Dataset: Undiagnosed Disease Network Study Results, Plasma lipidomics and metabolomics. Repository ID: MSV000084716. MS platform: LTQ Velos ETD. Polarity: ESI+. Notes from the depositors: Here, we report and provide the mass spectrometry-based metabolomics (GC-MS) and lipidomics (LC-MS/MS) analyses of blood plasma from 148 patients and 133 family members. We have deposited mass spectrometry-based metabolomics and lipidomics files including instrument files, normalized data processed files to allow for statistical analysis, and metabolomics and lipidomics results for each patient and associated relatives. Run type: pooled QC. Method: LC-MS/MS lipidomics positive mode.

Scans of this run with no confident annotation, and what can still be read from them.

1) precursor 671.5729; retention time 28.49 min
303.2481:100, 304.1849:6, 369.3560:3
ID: The ion is C45H76NaO2+. This scan alone may not settle the call.

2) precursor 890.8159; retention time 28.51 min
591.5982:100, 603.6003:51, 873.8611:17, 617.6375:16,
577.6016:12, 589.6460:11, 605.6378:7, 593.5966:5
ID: Tentative composition C56H108NO6+. This scan alone may not settle the call.

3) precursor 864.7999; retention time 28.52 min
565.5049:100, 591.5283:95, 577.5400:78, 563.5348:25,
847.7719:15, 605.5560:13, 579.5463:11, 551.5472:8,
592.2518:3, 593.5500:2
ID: Tentative composition C54H106NO6+. This scan alone may not settle the call.

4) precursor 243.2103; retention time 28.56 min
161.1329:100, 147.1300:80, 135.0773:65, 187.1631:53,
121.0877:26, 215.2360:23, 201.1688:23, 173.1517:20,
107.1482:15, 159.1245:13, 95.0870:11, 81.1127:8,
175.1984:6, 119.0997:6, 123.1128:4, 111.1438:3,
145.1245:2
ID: The ion is C18H27+. This scan alone may not settle the call. Some main peaks are unassigned, so the spectrum may be mixed.

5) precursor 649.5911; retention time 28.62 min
649.5922:100 = C45H77O2+ precursor, 361.3106:16 = C24H41O2+, 373.3106:14 = C25H41O2+, 333.2791:11 = C22H37O2+,
319.2634:10 = C21H35O2+, 95.0853:10 = C7H11+, 387.3262:9 = C26H43O2+, 441.3735:8 = C30H49O2+,
109.1011:8 = C8H13+, 321.2790:8 = C21H37O2+, 347.2951:7 = C23H39O2+, 149.1326:7 = C11H17+,
135.1169:6 = C10H15+, 341.3201:6 = C25H41+, 327.3052:6 = C24H39+, 301.2892:6 = C22H37+,
123.1169:5 = C9H15+, 163.1482:5 = C12H19+
ID: Tentative composition C45H77O2+. Confidence 0.77.

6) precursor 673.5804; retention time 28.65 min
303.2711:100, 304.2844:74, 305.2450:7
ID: The ion is C45H76NaO2+. The selected precursor is its M+2 isotope peak.

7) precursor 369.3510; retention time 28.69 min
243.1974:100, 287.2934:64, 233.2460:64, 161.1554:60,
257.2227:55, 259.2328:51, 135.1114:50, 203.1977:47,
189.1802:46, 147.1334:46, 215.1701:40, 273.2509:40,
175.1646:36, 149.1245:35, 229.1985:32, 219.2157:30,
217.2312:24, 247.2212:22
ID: Tentative composition C27H45+. This scan alone may not settle the call. Some main peaks are unassigned, so the spectrum may be mixed.

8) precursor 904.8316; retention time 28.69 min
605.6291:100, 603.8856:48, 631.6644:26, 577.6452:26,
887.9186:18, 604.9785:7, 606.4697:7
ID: Tentative composition C57H110NO6+. This scan alone may not settle the call.

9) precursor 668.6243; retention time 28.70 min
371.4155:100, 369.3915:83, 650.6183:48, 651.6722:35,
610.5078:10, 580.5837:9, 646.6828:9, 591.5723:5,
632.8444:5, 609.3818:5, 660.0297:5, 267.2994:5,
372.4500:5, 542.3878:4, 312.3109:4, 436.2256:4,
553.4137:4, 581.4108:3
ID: Tentative composition C45H80NO2+. The selected precursor is its M+2 isotope peak.

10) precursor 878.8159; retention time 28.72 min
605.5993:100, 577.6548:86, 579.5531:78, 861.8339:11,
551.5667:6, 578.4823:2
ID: Tentative composition C55H108NO6+.

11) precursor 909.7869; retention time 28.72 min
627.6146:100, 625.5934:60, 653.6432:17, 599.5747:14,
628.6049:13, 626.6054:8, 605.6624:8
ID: The ion is C57H106NaO6+. This scan alone may not settle the call.

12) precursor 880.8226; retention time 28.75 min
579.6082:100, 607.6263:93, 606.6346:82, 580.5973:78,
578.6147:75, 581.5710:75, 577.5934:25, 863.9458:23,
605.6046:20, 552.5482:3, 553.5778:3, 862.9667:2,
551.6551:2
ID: Tentative composition C55H108NO6+. The selected precursor is its M+2 isotope peak.

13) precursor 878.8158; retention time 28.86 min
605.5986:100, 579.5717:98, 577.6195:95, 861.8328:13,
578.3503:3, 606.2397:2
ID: Tentative composition C55H108NO6+.

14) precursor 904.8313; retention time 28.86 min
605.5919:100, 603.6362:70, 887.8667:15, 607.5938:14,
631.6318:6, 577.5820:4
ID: The ion is C57H110NO6+. This scan alone may not settle the call.

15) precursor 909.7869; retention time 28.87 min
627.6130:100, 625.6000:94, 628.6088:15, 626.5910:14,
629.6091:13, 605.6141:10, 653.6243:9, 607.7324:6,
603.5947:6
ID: The ion is C57H106NaO6+. This scan alone may not settle the call.

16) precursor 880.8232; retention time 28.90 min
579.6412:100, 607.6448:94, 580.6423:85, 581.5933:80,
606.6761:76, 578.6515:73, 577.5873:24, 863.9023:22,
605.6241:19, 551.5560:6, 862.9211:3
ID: Tentative composition C55H108NO6+. The selected precursor is its M+2 isotope peak.

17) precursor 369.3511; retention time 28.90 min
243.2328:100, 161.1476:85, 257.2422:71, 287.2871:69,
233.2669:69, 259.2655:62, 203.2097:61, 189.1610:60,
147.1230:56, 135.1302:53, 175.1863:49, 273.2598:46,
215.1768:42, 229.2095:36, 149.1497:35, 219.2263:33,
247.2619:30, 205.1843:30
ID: The ion is C27H45+. This scan alone may not settle the call. Some main peaks are unassigned, so the spectrum may be mixed.

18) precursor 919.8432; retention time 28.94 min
620.5702:100, 619.5655:47 = C40H75O4+, 604.5372:36, 592.5372:26,
632.5696:24, 95.0851:23 = C7H11+, 109.1009:20 = C8H13+, 603.5353:18 = C39H71O4+,
97.1009:17 = C7H13+, 135.1171:15 = C10H15+, 265.2540:13, 618.5522:13,
606.5478:11 = C38H72NO4+, 591.5353:10 = C38H71O4+, 646.5831:8, 121.0998:7,
247.2409:7, 578.5248:6
ID: The ion is C57H111N2O6+. Another ion of the same compound would help confirm this. Confidence 0.93.

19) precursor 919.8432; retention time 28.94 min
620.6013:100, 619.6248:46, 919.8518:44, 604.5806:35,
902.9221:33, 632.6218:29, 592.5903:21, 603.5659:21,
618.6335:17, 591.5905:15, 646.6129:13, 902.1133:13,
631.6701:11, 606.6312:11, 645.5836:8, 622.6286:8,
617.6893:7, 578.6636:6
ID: Tentative composition C57H111N2O6+. Another ion of the same compound would help confirm this.

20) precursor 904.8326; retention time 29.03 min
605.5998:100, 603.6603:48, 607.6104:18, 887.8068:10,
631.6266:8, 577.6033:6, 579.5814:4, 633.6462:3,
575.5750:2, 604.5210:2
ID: Tentative composition C57H110NO6+.

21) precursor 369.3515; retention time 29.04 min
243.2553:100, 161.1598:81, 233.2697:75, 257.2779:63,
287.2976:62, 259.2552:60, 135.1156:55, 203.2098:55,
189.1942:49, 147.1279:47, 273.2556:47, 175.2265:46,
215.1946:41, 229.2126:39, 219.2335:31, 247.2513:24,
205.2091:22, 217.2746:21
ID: The ion is C27H45+. This scan alone may not settle the call. Some main peaks are unassigned, so the spectrum may be mixed.

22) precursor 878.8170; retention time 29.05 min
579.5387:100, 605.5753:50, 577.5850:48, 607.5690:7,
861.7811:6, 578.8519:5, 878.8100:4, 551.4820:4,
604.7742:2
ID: The ion is C55H108NO6+. This scan alone may not settle the call.

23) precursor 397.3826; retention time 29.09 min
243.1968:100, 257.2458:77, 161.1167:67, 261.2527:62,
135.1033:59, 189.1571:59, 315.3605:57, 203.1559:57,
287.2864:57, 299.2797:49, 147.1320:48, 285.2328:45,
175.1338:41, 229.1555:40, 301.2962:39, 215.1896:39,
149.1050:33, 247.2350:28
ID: Tentative composition C29H49+. This scan alone may not settle the call. Some main peaks are unassigned, so the spectrum may be mixed.

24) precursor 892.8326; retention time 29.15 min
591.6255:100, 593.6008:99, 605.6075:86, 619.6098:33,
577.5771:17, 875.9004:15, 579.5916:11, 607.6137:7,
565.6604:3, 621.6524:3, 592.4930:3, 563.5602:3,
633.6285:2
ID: Tentative composition C56H110NO6+.

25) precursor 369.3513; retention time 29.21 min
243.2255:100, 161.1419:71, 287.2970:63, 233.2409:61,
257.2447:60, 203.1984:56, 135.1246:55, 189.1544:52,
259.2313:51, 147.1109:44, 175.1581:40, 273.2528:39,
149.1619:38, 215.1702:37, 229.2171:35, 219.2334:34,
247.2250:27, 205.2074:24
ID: The ion is C27H45+. This scan alone may not settle the call. Some main peaks are unassigned, so the spectrum may be mixed.
